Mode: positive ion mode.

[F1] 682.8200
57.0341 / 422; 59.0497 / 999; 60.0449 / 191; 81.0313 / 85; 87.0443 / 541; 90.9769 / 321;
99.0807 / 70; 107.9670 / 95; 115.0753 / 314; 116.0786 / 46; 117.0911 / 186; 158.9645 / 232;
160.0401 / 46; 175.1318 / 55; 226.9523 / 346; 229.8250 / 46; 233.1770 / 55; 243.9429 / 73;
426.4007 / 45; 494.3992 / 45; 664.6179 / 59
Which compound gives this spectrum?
Small ions: 87.0443 C4H7O2+, 60.0449 C2H6NO+, 59.0497 C3H7O+, 57.0341 C3H5O+. RT 7.7 min.

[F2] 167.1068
79.0544 / 86 C6H7+ (C4H8O2 lost); 81.0701 / 114 C6H9+ (C4H6O2 lost); 84.9598 / 664; 85.0649 / 999 C5H9O+ (C5H6O lost); 86.0682 / 58; 91.0542 / 50 C7H7+ (C3H8O2 lost);
93.0699 / 90 C7H9+ (C3H6O2 lost); 95.0855 / 66 C7H11+ (C3H4O2 lost); 97.1012 / 51 C7H13+ (C3H2O2 lost); 102.9703 / 128; 105.0335 / 484 C7H5O+ (C3H10O lost); 106.0368 / 43;
107.0855 / 308 C8H11+ (C2H4O2 lost); 109.0648 / 368 C7H9O+ (C3H6O lost); 120.9808 / 46; 121.1012 / 161 C9H13+ (CH2O2 lost); 123.0805 / 77; 125.0961 / 203 C8H13O+ (C2H2O lost);
131.0855 / 104 C10H11+ (2 H2O lost); 143.9969 / 42; 149.0962 / 147 C10H13O+ (H2O lost); 167.1067 / 232 precursor
Best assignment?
Ion C10H15O2+, likely [M+H]+ of C10H14O2; structure open. (p = 0.80). RT 2.3 min.

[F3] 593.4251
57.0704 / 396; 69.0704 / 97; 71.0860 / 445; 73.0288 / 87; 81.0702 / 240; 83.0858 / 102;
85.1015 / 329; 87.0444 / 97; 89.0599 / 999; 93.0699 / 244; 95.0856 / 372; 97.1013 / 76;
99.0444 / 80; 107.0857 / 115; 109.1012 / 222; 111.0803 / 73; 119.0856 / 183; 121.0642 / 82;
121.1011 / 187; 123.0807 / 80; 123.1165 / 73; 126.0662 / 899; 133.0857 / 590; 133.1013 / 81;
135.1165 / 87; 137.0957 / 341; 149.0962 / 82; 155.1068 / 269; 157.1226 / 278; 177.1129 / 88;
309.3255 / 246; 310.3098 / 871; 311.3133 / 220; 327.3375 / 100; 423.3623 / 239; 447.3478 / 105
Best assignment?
Small ions: 135.1165 C10H15+, 133.1013 C10H13+, 123.1165 C9H15+, 121.1011 C9H13+, 119.0856 C9H11+, 109.1012 C8H13+, 107.0857 C8H11+, 97.1013 C7H13+, 95.0856 C7H11+, 93.0699 C7H9+, 89.0599 C4H9O2+, 87.0444 C4H7O2+, 85.1015 C6H13+, 83.0858 C6H11+, 81.0702 C6H9+, 73.0288 C3H5O2+, 71.0860 C5H11+, 69.0704 C5H9+, 57.0704 C4H9+. Possible markers: 89.0599 (polyethylene glycol unit). RT 5.7 min.

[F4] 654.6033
57.0704 / 250 C4H9+; 60.0449 / 999 C2H6NO+; 67.0546 / 113 C5H7+; 69.0703 / 131 C5H9+; 71.0861 / 79 C5H11+; 81.0701 / 408 C6H9+;
83.0857 / 227 C6H11+; 85.1017 / 73 C6H13+; 87.0443 / 61 C4H7O2+; 89.0598 / 278; 91.0542 / 79 C7H7+; 91.9292 / 56;
93.0699 / 109 C7H9+; 95.0492 / 78 C6H7O+; 95.0855 / 394 C7H11+; 97.1014 / 124 C7H13+; 107.0856 / 104 C8H11+; 109.0646 / 72 C7H9O+;
109.1013 / 207 C8H13+; 111.0804 / 77 C7H11O+; 119.0857 / 136 C9H11+; 125.0959 / 71 C8H13O+; 133.0861 / 107; 133.1009 / 73 C10H13+;
183.1019 / 69 C10H15O3+; 262.2535 / 537 C18H32N+; 263.2335 / 83; 280.2639 / 535 C18H34NO+; 282.2780 / 291 C18H36NO+; 298.2741 / 223 C18H36NO2+;
306.2791 / 97 C20H36NO+; 430.3162 / 66; 447.3463 / 101; 487.7003 / 65; 636.5958 / 444 C40H78NO4+ (H2O lost); 637.5950 / 113
Which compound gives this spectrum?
Ion C40H80NO5+, likely [M+H]+ of C40H79NO5; structure open. Class: Sphingolipids. (p = 0.95). RT 6.0 min.

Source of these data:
Species: Homo sapiens
Mass spectrometer: Q Exactive
Sample: material: oral cavity swab; extract: ethanol-water (9:1); time: day 8; method: C18 reverse phase, positive ESI, Q Exactive
Keywords: SEED, untargeted metabolomics, fecal
Repository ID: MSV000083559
